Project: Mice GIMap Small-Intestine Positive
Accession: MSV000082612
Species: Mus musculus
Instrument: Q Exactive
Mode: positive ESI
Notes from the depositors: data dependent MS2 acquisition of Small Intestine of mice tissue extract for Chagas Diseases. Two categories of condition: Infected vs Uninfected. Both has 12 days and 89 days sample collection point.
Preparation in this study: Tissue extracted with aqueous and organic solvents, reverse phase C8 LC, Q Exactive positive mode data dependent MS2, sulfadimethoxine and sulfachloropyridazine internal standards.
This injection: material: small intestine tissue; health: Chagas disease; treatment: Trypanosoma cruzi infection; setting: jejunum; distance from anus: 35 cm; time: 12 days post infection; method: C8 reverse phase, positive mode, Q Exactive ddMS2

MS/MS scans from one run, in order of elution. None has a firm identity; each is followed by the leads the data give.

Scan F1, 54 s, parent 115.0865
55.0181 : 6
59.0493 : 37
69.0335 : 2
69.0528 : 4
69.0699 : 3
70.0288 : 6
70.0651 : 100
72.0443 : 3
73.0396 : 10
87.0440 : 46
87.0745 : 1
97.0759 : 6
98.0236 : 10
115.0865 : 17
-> Ion C5H11N2O+, likely [M+H]+ of C5H10N2O; structure open. Likely class: Carboxylic acids and derivatives. Confidence 0.85.
Peaks:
  55.0181 C3H3O+ (C2H8N2 lost)
  59.0493 C3H7O+ (C2H4N2 lost)
  70.0288 C3H4NO+ (C2H7N lost)
  70.0651 C4H8N+ (CH3NO lost)
  73.0396 C2H5N2O+ (C3H6 lost)
  97.0759 C5H9N2+ (H2O lost)
  115.0865 precursor
Candidates, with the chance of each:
  10% 3-aminopiperidin-2-one, NC1CCCNC1=O as [M+H]+
  7% prolinamide, NC(=O)C1CCCN1 as [M+H]+
  7% 3-amino-5-methylpyrrolidin-2-one, CC1CC(N)C(=O)N1 as [M+H]+
  6% Ornithine, NCCCC(N)C(=O)O as [M+H-H2O]+
  70% none of these

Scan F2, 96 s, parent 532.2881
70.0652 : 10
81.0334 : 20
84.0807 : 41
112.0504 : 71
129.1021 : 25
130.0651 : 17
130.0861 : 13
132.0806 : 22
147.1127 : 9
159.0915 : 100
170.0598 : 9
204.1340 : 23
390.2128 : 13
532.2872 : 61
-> Ion formula probably C25H38N7O6+. Confidence 0.55.
Peaks:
  70.0652 C4H8N+
  81.0334 C5H5O+
  84.0807 C5H10N+
  112.0504 C4H6N3O+
  129.1021 C6H13N2O+
  130.0651 C9H8N+
  130.0861 C6H12NO2+
  132.0806 C9H10N+
  147.1127 C6H15N2O2+
  159.0915 C10H11N2+
  170.0598 C11H8NO+
  204.1340 C8H18N3O3+
  390.2128 C19H28N5O4+ (C6H10N2O2 lost)
  532.2872 precursor
Candidates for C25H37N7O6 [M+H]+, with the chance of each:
  16% CC(N)C(=O)NC(C)C(=O)NC(Cc1c[nH]c2ccccc12)C(=O)NCC(=O)NC(CCCCN)C(=O)O
  84% none of these

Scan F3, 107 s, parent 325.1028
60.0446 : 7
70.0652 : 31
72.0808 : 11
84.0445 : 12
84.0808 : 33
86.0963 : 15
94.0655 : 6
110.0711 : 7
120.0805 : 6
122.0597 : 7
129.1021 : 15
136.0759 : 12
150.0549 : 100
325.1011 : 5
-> Formula candidates: C14H17N2O7+ 0.78. The first would be C14H16N2O7 as [M+H]+. If C14H17N2O7+: main product ions: 150.0549 C8H8NO2+, 136.0759 C8H10NO+, 129.1021 C6H13N2O+, 122.0597 C7H8NO+, 120.0805 C8H10N+, 94.0655 C6H8N+, 86.0963 C5H12N+, 84.0808 C5H10N+, 84.0445 C4H6NO+, 72.0808 C4H10N+, 70.0652 C4H8N+, 60.0446 C2H6NO+.

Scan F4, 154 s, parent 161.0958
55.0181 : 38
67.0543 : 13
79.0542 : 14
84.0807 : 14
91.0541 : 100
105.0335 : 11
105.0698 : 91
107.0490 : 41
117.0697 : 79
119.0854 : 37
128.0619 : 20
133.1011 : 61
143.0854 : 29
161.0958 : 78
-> Losses from the precursor: H2O to 143.0854, CO to 133.1011, C2H2O to 119.0854, C4H8 to 105.0335. Fragments with one fitting formula: 143.0854 C11H11+, 133.1011 C10H13+, 119.0854 C9H11+, 117.0697 C9H9+, 107.0490 C7H7O+, 105.0698 C8H9+, 91.0541 C7H7+, 84.0807 C5H10N+, 79.0542 C6H7+, 67.0543 C5H7+, 55.0181 C3H3O+. Possible markers: 91.0541 (benzyl or tropylium).

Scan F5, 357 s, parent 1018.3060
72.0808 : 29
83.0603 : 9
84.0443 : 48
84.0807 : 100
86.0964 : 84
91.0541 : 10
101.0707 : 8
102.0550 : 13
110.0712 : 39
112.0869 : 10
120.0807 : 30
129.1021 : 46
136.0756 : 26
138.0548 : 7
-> Fragments with one fitting formula: 138.0548 C7H8NO2+, 136.0756 C8H10NO+, 129.1021 C6H13N2O+, 120.0807 C8H10N+, 112.0869 C5H10N3+, 110.0712 C5H8N3+, 102.0550 C4H8NO2+, 101.0707 C4H9N2O+, 91.0541 C7H7+, 86.0964 C5H12N+, 84.0807 C5H10N+, 84.0443 C4H6NO+, 83.0603 C4H7N2+, 72.0808 C4H10N+. Possible markers: 136.0756 (tyrosine immonium), 120.0807 (phenylalanine immonium), 110.0712 (histidine immonium).

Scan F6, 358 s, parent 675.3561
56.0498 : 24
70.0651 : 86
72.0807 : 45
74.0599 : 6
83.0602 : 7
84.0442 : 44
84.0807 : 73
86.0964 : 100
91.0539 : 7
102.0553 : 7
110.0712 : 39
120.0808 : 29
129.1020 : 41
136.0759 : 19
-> Fragments with one fitting formula: 136.0759 C8H10NO+, 129.1020 C6H13N2O+, 120.0808 C8H10N+, 110.0712 C5H8N3+, 102.0553 C4H8NO2+, 91.0539 C7H7+, 86.0964 C5H12N+, 84.0807 C5H10N+, 84.0442 C4H6NO+, 83.0602 C4H7N2+, 74.0599 C3H8NO+, 72.0807 C4H10N+, 70.0651 C4H8N+, 56.0498 C3H6N+. Possible markers: 136.0759 (tyrosine immonium), 120.0808 (phenylalanine immonium), 110.0712 (histidine immonium).

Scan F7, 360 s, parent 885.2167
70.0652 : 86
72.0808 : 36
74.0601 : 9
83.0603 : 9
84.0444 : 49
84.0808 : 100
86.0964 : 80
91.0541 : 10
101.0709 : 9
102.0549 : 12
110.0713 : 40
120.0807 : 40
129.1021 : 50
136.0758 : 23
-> Fragments with one fitting formula: 136.0758 C8H10NO+, 129.1021 C6H13N2O+, 120.0807 C8H10N+, 110.0713 C5H8N3+, 102.0549 C4H8NO2+, 101.0709 C4H9N2O+, 91.0541 C7H7+, 86.0964 C5H12N+, 84.0808 C5H10N+, 84.0444 C4H6NO+, 83.0603 C4H7N2+, 74.0601 C3H8NO+, 72.0808 C4H10N+, 70.0652 C4H8N+. Possible markers: 136.0758 (tyrosine immonium), 120.0807 (phenylalanine immonium), 110.0713 (histidine immonium).

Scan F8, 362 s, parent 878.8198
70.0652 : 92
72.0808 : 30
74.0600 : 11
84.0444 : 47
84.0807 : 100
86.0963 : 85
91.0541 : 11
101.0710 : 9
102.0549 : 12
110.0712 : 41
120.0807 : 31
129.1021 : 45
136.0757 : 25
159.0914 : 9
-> Fragments with one fitting formula: 159.0914 C10H11N2+, 136.0757 C8H10NO+, 129.1021 C6H13N2O+, 120.0807 C8H10N+, 110.0712 C5H8N3+, 102.0549 C4H8NO2+, 101.0710 C4H9N2O+, 91.0541 C7H7+, 86.0963 C5H12N+, 84.0807 C5H10N+, 84.0444 C4H6NO+, 74.0600 C3H8NO+, 72.0808 C4H10N+, 70.0652 C4H8N+. Possible markers: 136.0757 (tyrosine immonium), 120.0807 (phenylalanine immonium), 110.0712 (histidine immonium).

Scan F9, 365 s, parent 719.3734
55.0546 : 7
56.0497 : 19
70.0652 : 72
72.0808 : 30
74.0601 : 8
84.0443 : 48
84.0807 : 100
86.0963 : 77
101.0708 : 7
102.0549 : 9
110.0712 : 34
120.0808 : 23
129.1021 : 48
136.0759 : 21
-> Fragments with one fitting formula: 136.0759 C8H10NO+, 129.1021 C6H13N2O+, 120.0808 C8H10N+, 110.0712 C5H8N3+, 102.0549 C4H8NO2+, 101.0708 C4H9N2O+, 86.0963 C5H12N+, 84.0807 C5H10N+, 84.0443 C4H6NO+, 74.0601 C3H8NO+, 72.0808 C4H10N+, 70.0652 C4H8N+, 56.0497 C3H6N+, 55.0546 C4H7+. Possible markers: 136.0759 (tyrosine immonium), 120.0808 (phenylalanine immonium), 110.0712 (histidine immonium).

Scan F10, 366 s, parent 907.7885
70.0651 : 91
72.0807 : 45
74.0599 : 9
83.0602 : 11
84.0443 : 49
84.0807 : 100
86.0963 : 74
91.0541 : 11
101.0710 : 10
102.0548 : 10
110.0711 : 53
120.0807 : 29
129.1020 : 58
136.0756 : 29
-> Fragments with one fitting formula: 136.0756 C8H10NO+, 129.1020 C6H13N2O+, 120.0807 C8H10N+, 110.0711 C5H8N3+, 102.0548 C4H8NO2+, 101.0710 C4H9N2O+, 91.0541 C7H7+, 86.0963 C5H12N+, 84.0807 C5H10N+, 84.0443 C4H6NO+, 83.0602 C4H7N2+, 74.0599 C3H8NO+, 72.0807 C4H10N+, 70.0651 C4H8N+. Possible markers: 136.0756 (tyrosine immonium), 120.0807 (phenylalanine immonium), 110.0711 (histidine immonium).

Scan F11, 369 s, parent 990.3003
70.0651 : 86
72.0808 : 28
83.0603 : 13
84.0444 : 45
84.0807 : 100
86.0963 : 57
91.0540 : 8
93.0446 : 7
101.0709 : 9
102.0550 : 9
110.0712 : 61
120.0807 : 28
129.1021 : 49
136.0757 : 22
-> Fragments with one fitting formula: 136.0757 C8H10NO+, 129.1021 C6H13N2O+, 120.0807 C8H10N+, 110.0712 C5H8N3+, 102.0550 C4H8NO2+, 101.0709 C4H9N2O+, 93.0446 C5H5N2+, 91.0540 C7H7+, 86.0963 C5H12N+, 84.0807 C5H10N+, 84.0444 C4H6NO+, 83.0603 C4H7N2+, 72.0808 C4H10N+, 70.0651 C4H8N+. Possible markers: 136.0757 (tyrosine immonium), 120.0807 (phenylalanine immonium), 110.0712 (histidine immonium).

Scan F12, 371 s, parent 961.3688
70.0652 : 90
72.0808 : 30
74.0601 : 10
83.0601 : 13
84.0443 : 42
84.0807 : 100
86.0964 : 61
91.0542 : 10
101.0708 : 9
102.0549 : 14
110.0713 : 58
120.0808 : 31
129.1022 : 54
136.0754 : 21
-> Fragments with one fitting formula: 136.0754 C8H10NO+, 129.1022 C6H13N2O+, 120.0808 C8H10N+, 110.0713 C5H8N3+, 102.0549 C4H8NO2+, 101.0708 C4H9N2O+, 91.0542 C7H7+, 86.0964 C5H12N+, 84.0807 C5H10N+, 84.0443 C4H6NO+, 83.0601 C4H7N2+, 74.0601 C3H8NO+, 72.0808 C4H10N+, 70.0652 C4H8N+. Possible markers: 136.0754 (tyrosine immonium), 120.0808 (phenylalanine immonium), 110.0713 (histidine immonium).

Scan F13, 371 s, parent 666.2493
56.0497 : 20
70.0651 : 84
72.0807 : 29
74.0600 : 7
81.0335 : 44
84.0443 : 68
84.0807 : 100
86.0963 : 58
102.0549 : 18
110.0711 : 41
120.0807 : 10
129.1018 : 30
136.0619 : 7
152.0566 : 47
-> Fragments with one fitting formula: 136.0619 C5H6N5+, 120.0807 C8H10N+, 110.0711 C5H8N3+, 102.0549 C4H8NO2+, 86.0963 C5H12N+, 84.0807 C5H10N+, 84.0443 C4H6NO+, 81.0335 C5H5O+, 74.0600 C3H8NO+, 72.0807 C4H10N+, 70.0651 C4H8N+, 56.0497 C3H6N+. Possible markers: 110.0711 (histidine immonium), 86.0963 (leucine or isoleucine immonium), 84.0807 (lysine or pipecolate immonium).

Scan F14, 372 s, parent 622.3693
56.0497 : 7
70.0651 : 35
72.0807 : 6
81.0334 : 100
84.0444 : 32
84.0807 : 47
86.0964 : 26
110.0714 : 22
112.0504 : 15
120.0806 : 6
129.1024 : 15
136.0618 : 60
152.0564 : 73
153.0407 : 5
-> Fragments with one fitting formula: 136.0618 C5H6N5+, 129.1024 C6H13N2O+, 120.0806 C8H10N+, 112.0504 C4H6N3O+, 110.0714 C5H8N3+, 86.0964 C5H12N+, 84.0807 C5H10N+, 84.0444 C4H6NO+, 81.0334 C5H5O+, 72.0807 C4H10N+, 70.0651 C4H8N+, 56.0497 C3H6N+. Possible markers: 136.0618 (protonated adenine), 110.0714 (histidine immonium), 86.0964 (leucine or isoleucine immonium).
